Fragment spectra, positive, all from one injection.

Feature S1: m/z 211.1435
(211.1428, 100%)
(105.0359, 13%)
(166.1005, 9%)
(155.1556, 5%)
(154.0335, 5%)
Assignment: Composition C11H19N2O2+; not identified further. This scan alone may not settle the call. Observed at 3.6 min.

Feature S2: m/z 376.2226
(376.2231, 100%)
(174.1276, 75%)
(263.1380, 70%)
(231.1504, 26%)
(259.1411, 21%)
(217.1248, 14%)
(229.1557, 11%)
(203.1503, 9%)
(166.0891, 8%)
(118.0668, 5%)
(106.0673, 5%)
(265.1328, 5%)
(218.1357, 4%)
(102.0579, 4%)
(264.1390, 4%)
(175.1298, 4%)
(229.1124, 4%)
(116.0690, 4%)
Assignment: Tentative composition C20H30N3O4+. Class: Carboxylic acids and derivatives. This scan alone may not settle the call. Observed at 3.6 min.
Peak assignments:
  116.0690 = C5H10NO2+
  174.1276 = C12H16N+
  218.1357 = C10H20NO4+
  231.1504 = C14H19N2O+
  259.1411 = C15H19N2O2+
  263.1380 = C14H19N2O3+
  265.1328 = C17H17N2O+
  376.2231 = precursor

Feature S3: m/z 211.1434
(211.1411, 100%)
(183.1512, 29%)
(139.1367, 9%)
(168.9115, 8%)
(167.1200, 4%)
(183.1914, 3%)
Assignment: Tentative composition C11H19N2O2+. Observed at 3.7 min.

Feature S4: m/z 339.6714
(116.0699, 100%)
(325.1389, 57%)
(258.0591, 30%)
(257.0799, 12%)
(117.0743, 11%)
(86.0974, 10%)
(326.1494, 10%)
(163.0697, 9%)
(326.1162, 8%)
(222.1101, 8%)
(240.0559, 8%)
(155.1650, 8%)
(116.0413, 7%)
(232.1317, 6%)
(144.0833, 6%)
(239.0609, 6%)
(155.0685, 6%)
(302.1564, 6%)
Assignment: Low-mass fragments fit 116.0699 C5H10NO2+, 86.0974 C5H12N+. No confident formula. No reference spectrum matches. Observed at 4.0 min.

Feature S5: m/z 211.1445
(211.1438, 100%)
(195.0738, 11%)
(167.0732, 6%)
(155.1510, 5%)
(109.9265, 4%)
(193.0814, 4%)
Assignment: Tentative composition C11H19N2O2+. This scan alone may not settle the call. Observed at 4.1 min.

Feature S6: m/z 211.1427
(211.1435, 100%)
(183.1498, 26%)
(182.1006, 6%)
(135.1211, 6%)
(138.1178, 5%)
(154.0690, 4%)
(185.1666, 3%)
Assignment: Tentative composition C11H19N2O2+. Observed at 4.1 min.
Chance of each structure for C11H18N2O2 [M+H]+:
  0.30 Cyclo(proline-leucine), CC(C)CC1NC(=O)C2CCCN2C1=O
  0.70 not listed
Peak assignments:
  183.1498 = C10H19N2O+ (loss of CO)
  211.1435 = precursor

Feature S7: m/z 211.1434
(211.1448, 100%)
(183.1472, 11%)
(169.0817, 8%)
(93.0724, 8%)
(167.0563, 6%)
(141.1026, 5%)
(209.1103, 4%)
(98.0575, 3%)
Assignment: Likely formula C11H18N2O2 ([M+H]+, ion C11H19N2O2+). Observed at 4.1 min.

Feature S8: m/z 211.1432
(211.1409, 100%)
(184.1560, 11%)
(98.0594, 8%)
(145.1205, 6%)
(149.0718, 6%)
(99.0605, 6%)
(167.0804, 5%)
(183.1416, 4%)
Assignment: Likely formula C11H18N2O2 ([M+H]+, ion C11H19N2O2+). This scan alone may not settle the call. Observed at 4.2 min.
Chance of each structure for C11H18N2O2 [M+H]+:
  0.15 Cyclo(proline-leucine), CC(C)CC1NC(=O)C2CCCN2C1=O
  0.85 not listed
Peak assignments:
  98.0594 = C5H8NO+
  145.1205 = C8H17O2+ (loss of C3H2N2)
  149.0718 = C8H9N2O+ (loss of C3H10O)
  167.0804 = C8H11N2O2+ (loss of C3H8)
  211.1409 = precursor

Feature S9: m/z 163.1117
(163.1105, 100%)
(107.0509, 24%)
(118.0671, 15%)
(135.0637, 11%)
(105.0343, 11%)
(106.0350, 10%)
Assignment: Tentative composition C11H15O+. This scan alone may not settle the call. Observed at 4.2 min.

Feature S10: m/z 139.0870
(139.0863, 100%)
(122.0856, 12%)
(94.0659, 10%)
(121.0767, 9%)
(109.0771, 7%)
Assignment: Likely formula C7H10N2O ([M+H]+, ion C7H11N2O+). Observed at 4.2 min.
Chance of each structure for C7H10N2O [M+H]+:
  0.14 ProPAM, CN1C=CCC=C1C=NO
  0.05 2-amino-1-pyridin-3-ylethanol, NCC(O)c1cccnc1
  0.81 not listed
Peak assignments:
  94.0659 = C6H8N+ (loss of CH3NO)
  109.0771 = C6H9N2+ (loss of CH2O)
  121.0767 = C7H9N2+ (loss of H2O)
  139.0863 = precursor

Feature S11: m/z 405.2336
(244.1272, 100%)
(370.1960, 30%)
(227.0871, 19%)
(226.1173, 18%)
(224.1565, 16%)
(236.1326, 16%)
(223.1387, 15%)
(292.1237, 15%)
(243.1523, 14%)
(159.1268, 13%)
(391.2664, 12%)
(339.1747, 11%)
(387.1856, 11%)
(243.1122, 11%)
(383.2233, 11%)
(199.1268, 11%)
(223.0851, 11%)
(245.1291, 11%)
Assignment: Precursor loses H2O + NH3 to 370.1960. No confident formula. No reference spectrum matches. Observed at 4.2 min.

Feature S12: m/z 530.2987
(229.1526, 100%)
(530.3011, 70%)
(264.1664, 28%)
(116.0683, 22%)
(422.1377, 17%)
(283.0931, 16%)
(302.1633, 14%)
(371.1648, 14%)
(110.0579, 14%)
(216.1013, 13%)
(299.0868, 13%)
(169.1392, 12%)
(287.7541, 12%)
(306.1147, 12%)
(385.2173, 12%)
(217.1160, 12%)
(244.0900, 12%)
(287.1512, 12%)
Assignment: Low-mass fragments fit 116.0683 C5H10NO2+. Formula candidates: C32H40N3O4+, score 0.14. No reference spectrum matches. Observed at 4.3 min.

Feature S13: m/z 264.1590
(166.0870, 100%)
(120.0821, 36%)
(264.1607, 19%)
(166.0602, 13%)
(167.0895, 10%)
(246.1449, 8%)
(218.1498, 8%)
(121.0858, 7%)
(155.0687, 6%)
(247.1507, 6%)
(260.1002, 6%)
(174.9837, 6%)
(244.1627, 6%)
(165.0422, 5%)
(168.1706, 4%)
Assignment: Tentatively Phe-C6:0, CCCCCC(=O)NC(Cc1ccccc1)C(=O)O (C15H21NO3, [M+H]+). Class: Carboxylic acids and derivatives. Observed at 4.3 min.
Chance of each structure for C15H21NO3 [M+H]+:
  0.52 Phe-C6:0, CCCCCC(=O)NC(Cc1ccccc1)C(=O)O
  0.17 2-(4-methylpentanoylamino)-3-phenylpropanoic acid, CC(C)CCC(=O)NC(Cc1ccccc1)C(=O)O
  0.31 not listed
Peak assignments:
  120.0821 = C8H10N+
  155.0687 = C8H11O3+
  166.0870 = C9H12NO2+ (loss of C6H10O)
  246.1449 = C15H20NO2+ (loss of H2O)
  264.1607 = precursor

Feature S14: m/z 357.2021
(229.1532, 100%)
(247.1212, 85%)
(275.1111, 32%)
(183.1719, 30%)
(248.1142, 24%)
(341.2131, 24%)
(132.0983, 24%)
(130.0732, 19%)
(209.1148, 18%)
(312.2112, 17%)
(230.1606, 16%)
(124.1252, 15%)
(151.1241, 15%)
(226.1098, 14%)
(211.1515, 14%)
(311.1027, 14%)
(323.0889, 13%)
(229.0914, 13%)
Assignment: Low-mass fragments fit 151.1241 C9H15N2+. Formula candidates: C17H29N2O6+, score 0.08. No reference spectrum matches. Observed at 4.3 min.

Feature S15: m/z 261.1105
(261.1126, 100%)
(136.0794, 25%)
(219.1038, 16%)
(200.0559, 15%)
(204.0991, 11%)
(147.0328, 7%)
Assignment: Tentative composition C15H17O4+. This scan alone may not settle the call. Observed at 4.4 min.

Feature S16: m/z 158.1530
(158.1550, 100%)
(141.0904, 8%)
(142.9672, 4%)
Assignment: Composition C9H20NO+; not identified further. This scan alone may not settle the call. Observed at 4.4 min.

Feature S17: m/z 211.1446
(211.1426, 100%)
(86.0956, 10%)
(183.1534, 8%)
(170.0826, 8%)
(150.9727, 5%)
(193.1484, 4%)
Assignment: Tentative composition C11H19N2O2+. Observed at 4.7 min.

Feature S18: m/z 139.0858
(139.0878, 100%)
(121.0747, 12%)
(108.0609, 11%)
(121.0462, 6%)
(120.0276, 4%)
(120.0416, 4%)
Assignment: Likely formula C7H10N2O ([M+H]+, ion C7H11N2O+). Observed at 4.8 min.

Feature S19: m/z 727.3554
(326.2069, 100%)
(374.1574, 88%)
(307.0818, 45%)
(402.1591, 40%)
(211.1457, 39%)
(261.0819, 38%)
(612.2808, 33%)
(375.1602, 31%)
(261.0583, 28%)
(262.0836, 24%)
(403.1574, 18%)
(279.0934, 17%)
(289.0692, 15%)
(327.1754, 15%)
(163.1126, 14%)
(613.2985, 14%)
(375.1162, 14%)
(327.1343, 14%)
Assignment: No confident formula. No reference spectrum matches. Observed at 4.9 min.

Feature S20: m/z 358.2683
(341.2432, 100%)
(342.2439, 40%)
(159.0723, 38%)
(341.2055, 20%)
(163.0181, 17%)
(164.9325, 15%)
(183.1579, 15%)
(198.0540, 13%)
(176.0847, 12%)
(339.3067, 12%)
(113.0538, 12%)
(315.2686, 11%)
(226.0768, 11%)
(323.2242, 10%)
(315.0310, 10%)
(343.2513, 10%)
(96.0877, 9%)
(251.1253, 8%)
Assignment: Tentative composition C18H36N3O4+. This scan alone may not settle the call. Much of the strong signal is not assigned to this ion. Observed at 4.9 min.

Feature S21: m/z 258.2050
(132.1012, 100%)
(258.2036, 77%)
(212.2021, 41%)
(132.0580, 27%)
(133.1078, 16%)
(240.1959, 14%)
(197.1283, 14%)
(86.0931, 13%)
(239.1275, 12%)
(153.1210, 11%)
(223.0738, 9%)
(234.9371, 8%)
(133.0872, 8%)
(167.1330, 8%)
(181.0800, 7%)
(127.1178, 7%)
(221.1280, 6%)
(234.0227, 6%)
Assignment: Likely formula C14H27NO3 ([M+H]+, ion C14H28NO3+). Class: Carboxylic acids and derivatives. Observed at 5.0 min.
Peak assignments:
  132.1012 = C6H14NO2+
  212.2021 = C13H26NO+ (loss of CH2O2)
  240.1959 = C14H26NO2+ (loss of H2O)
  258.2036 = precursor

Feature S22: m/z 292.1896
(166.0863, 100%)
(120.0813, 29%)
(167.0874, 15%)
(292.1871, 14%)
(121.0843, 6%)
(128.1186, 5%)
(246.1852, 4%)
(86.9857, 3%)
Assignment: Tentatively Phe-C8:0, CCCCCCCC(=O)NC(Cc1ccccc1)C(=O)O (C17H25NO3, [M+H]+). Class: Carboxylic acids and derivatives. Observed at 5.1 min.
Chance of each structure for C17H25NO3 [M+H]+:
  0.53 Phe-C8:0, CCCCCCCC(=O)NC(Cc1ccccc1)C(=O)O
  0.47 not listed
Peak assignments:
  120.0813 = C8H10N+
  166.0863 = C9H12NO2+
  292.1871 = precursor

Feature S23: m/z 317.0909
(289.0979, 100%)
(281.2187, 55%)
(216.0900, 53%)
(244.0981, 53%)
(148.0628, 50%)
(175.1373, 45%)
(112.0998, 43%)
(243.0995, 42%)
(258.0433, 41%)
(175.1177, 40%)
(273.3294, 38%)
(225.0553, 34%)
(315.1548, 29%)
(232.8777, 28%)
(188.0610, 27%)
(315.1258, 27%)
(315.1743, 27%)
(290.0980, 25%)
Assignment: Composition C19H13N2O3+; not identified further. This scan alone may not settle the call. Observed at 5.1 min.

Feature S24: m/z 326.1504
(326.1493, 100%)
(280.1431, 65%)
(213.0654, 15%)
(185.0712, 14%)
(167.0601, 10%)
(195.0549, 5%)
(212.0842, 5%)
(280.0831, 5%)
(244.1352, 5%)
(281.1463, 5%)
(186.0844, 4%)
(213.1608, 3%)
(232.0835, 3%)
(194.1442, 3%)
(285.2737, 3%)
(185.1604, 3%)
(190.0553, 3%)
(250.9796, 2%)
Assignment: Tentative composition C18H20N3O3+. Observed at 5.3 min.
Peak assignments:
  167.0601 = C11H7N2+
  185.0712 = C11H9N2O+
  186.0844 = C7H12N3O3+
  195.0549 = C12H7N2O+
  213.0654 = C12H9N2O2+
  280.1431 = C17H18N3O+ (loss of CH2O2)
  326.1493 = precursor

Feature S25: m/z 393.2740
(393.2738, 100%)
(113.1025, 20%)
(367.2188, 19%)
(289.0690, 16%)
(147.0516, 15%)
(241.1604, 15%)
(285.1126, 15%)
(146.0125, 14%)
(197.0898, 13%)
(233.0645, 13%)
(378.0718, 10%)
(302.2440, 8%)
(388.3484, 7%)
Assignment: Composition C20H38N2NaO4+; not identified further. This ion alone may not settle the call. Observed at 5.4 min.

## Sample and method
Organism: Staphylococcus epidermidis
Acquired on: maXis
Study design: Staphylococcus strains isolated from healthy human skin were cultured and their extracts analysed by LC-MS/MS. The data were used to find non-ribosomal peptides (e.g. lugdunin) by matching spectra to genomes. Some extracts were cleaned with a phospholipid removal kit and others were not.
Medium: Tryptic Soy Broth
Extract: methanol
Material: bacterial culture supernatant extract
Setting: healthy human skin isolate
Dataset: Staphylococcus healthy skin isolates
